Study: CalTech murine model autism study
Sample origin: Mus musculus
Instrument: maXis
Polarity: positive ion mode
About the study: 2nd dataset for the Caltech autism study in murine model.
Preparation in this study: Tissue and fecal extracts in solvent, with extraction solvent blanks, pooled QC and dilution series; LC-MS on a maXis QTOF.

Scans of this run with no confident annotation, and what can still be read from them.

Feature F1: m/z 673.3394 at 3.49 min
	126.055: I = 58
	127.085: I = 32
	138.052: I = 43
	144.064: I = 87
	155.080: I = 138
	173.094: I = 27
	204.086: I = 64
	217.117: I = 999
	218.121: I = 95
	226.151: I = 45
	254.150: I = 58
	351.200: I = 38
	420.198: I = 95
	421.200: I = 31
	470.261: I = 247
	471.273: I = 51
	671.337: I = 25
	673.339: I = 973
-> Ion C29H49N6O12+, likely [M+H]+ of C29H48N6O12; structure open. Class: Polypeptides.
Possible structures for C29H48N6O12 [M+H]+ (probability): CC(=O)NC1C(OC(C)C(NC(=O)C2CCCN2C(=O)C(NC(=O)C2CCCN2C(=O)CN)C(C)C)C(=O)O)OC(CO)C(O)C1O (in silico), p=15%; other, p=85%
Assigned peaks: 126.055: C6H8NO2+; 144.064: C6H10NO3+; 155.080: C7H11N2O2+; 226.151: C6H20N5O4+; 673.339: precursor

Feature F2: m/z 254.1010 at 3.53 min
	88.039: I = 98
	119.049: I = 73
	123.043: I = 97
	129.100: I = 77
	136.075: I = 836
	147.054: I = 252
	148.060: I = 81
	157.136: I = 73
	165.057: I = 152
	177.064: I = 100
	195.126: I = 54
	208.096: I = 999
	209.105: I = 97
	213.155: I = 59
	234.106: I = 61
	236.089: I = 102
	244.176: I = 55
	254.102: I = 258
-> [M+H]+ of C12H15NO5; a weak lead is N-Lactoyl-tyrosine (N-Lac-Tyr), CC(O)C(=O)NC(Cc1ccc(O)cc1)C(=O)O or something close to it. Class: Carboxylic acids and derivatives.
Possible structures for C12H15NO5 [M+H]+ (probability): N-Lactoyl-tyrosine (N-Lac-Tyr), CC(O)C(=O)NC(Cc1ccc(O)cc1)C(=O)O, p=45%; other, p=55%
Assigned peaks: 88.039: C3H6NO2+ (C9H10O3 lost); 119.049: C8H7O+ (C4H9NO4 lost); 123.043: C7H7O2+ (C5H9NO3 lost); 136.075: C8H10NO+ (C4H6O4 lost); 148.060: C5H10NO4+ (C7H6O lost); 208.096: C11H14NO3+ (CH2O2 lost); 236.089: C12H14NO4+ (H2O lost); 254.102: precursor

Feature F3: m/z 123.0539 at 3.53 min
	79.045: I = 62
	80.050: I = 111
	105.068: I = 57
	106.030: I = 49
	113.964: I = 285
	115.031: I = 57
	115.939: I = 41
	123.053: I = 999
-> Ion formula probably C6H7N2O+. This scan alone may not settle the call.
